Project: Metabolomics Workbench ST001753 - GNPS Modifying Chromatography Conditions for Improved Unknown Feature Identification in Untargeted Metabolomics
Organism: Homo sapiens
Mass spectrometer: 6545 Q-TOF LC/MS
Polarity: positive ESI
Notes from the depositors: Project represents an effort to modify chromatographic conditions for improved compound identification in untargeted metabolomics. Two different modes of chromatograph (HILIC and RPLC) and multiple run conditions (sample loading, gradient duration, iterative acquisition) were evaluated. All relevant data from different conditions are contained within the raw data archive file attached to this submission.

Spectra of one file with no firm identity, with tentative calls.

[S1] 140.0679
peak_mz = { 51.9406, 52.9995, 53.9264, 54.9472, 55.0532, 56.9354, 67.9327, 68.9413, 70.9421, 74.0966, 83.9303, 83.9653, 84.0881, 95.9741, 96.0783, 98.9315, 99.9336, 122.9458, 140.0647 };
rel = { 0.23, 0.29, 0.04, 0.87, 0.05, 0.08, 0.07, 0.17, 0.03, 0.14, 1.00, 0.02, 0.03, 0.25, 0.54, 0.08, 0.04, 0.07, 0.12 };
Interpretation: Ion formula probably C5H11NNaO2+. The call may need more than this one scan. Much of the strong signal is not assigned to this ion.

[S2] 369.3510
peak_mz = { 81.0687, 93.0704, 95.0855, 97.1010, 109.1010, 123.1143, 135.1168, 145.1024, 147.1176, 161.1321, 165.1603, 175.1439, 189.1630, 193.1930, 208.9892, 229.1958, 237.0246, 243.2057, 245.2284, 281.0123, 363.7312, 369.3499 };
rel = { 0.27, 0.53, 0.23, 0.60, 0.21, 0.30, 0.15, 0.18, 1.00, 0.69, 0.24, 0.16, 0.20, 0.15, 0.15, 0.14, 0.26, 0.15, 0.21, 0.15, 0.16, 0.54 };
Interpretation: Ion formula C27H45+; adduct and structure open.

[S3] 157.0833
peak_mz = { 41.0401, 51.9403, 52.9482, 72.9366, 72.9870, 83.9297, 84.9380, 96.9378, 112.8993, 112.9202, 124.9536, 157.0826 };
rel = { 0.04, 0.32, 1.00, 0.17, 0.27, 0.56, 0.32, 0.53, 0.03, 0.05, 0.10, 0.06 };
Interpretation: Likely inorganic or metal-containing ion. (p = 0.80)
